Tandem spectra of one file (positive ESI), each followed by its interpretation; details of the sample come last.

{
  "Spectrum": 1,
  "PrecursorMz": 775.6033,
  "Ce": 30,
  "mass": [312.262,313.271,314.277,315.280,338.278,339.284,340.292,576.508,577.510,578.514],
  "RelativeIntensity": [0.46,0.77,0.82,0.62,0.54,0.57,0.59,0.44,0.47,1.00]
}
Unassigned. Retention time: 327 s.

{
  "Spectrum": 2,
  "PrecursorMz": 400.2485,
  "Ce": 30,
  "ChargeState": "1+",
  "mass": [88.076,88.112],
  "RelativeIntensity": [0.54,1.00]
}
Candidate ion formulas, none certain: C24H34NO4+ (score 0.87, explains 81%). If C24H34NO4+: fragments: 88.112 C5H14N+, 88.076 C4H10NO+. Retention time: 67 s.

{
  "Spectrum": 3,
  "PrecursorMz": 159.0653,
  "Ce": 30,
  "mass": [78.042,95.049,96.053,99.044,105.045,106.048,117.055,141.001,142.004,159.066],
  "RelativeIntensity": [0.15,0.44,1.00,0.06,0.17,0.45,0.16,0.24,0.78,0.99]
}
Best ion formula, uncertain: C7H11O4+. May be an in-source fragment. Much of the strong signal is not assigned to this ion. Retention time: 29 s.

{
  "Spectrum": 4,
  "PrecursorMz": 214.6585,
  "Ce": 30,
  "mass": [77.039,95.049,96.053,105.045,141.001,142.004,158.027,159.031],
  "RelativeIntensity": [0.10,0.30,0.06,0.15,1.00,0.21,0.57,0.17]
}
No annotation. The spectrum may be mixed. Retention time: 234 s.

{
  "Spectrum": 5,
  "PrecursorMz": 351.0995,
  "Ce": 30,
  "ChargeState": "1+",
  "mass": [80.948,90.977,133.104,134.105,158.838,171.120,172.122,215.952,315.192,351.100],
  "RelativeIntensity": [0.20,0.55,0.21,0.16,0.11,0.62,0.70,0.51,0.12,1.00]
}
Composition C19H20KO4+; not identified further. Another ion of the same compound would help confirm this. Much of the strong signal is not assigned to this ion. Retention time: 66 s.

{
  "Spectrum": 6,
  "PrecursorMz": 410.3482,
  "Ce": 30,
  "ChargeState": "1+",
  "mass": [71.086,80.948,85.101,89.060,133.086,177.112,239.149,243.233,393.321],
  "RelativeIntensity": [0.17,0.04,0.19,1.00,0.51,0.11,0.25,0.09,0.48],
  "label": ["C5H11+","","C6H13+","","","","C10H23O6+ loss of C11H25N","","C21H45O6+ loss of NH3"]
}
Tentatively 2-[2-[2-[2-(2-undecoxyethoxy)ethoxy]ethoxy]ethoxy]ethanol, CCCCCCCCCCCOCCOCCOCCOCCOCCO or a related isomer (C21H44O6, [M+NH4]+). Likely class: Organooxygen compounds. (p = 0.65). Retention time: 92 s.
Structure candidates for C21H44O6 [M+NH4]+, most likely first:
- 65% 2-[2-[2-[2-(2-undecoxyethoxy)ethoxy]ethoxy]ethoxy]ethanol, CCCCCCCCCCCOCCOCCOCCOCCOCCO
- 5% CC(C)CCCCCCCCOCCOCCOCCOCCOCCO
- 30% none of these

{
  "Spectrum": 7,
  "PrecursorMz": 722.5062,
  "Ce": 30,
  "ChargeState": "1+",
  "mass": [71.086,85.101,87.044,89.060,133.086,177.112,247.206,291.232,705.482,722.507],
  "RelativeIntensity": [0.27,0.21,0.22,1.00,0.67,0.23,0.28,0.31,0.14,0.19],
  "label": ["C5H11+","C6H13+","C4H7O2+","C4H9O2+","C6H13O3+","C8H17O4+","C17H27O+","C19H31O2+","C37H69O12+ loss of NH3","C37H72NO12+ precursor"]
}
Tentatively CCCCCCCCCc1ccc(OCCOCCOCCOCCOCCOCCOCCOCCOCCOCCOCCO)cc1 or a related isomer (C37H68O12, [M+NH4]+). Likely class: Phenol ethers. (p = 0.52). Retention time: 92 s.
Structure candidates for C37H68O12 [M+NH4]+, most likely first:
- 37% CCCCCCCCCc1ccc(OCCOCCOCCOCCOCCOCCOCCOCCOCCOCCOCCO)cc1
- 11% CCCCCCC(C)(C)c1ccc(OCCOCCOCCOCCOCCOCCOCCOCCOCCOCCOCCO)cc1
- 6% CCC(C)CCC(CC)c1ccc(OCCOCCOCCOCCOCCOCCOCCOCCOCCOCCOCCO)cc1
- 46% none of these

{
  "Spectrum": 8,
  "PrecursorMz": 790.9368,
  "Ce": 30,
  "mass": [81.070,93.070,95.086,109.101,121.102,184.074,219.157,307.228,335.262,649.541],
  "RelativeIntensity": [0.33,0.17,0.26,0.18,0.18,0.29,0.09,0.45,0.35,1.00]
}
By mass alone: 121.102 C9H13+, 109.101 C8H13+, 95.086 C7H11+, 93.070 C7H9+, 81.070 C6H9+. Retention time: 233 s.

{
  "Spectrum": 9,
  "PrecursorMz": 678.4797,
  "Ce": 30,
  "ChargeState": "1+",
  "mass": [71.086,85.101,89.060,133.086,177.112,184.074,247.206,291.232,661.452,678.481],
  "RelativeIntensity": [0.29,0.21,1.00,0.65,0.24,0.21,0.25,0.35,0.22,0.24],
  "label": ["C5H11+","C6H13+","C4H9O2+","C6H13O3+","C8H17O4+","C9H12O4+•","C17H27O+","C19H31O2+","C35H65O11+ loss of NH3","C35H68NO11+ precursor"]
}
Tentatively CCCCCCCCCc1ccc(OCCOCCOCCOCCOCCOCCOCCOCCOCCOCCO)cc1 or a related isomer (C35H64O11, [M+NH4]+). (p = 0.52). Retention time: 93 s.
Structure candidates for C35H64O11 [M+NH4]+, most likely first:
- 18% CCCCCCCCCc1ccc(OCCOCCOCCOCCOCCOCCOCCOCCOCCOCCO)cc1
- 14% CCCCCCC(C)(C)c1ccc(OCCOCCOCCOCCOCCOCCOCCOCCOCCOCCO)cc1
- 6% CC(C)CC(C)CC(C)c1ccc(OCCOCCOCCOCCOCCOCCOCCOCCOCCOCCO)cc1
- 62% none of these

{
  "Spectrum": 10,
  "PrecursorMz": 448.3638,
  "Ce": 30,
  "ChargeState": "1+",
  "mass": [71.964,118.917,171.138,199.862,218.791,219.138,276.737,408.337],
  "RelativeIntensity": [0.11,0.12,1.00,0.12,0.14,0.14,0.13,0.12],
  "label": ["","","C10H19O2+","","","C14H19O2+","",""]
}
Best ion formula, uncertain: C24H50NO6+. (p = 0.82). Retention time: 140 s.
Structure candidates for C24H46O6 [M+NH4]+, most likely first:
- 15% Sorbitan stearate, CCCCCCCCCCCCCCCCCC(=O)OCC(O)C1OCC(O)C1O
- 85% none of these

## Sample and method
Organism or sample type: Arabidopsis thaliana
Mass spectrometer: Thermo Q Exactive HF hybrid Orbitrap
Run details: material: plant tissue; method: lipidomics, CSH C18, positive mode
Study: Arabidopsis Nit1 knockout metabolomics
Accession: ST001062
